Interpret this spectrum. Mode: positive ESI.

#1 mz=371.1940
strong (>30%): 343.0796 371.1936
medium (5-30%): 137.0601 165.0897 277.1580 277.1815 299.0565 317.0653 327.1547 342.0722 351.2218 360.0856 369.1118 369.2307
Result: Composition C19H28N2NaO4+; not identified further. This ion alone may not settle the call. Eluted at 285 s.

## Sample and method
Organism: Citrus sinensis
MS platform: maXis 4G
Study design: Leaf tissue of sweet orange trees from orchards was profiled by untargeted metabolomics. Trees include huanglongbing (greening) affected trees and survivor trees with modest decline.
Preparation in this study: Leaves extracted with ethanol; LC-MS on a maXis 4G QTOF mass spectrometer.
Method: maXis 4G LC-MS
Material: leaf
Extract: ethanol
Data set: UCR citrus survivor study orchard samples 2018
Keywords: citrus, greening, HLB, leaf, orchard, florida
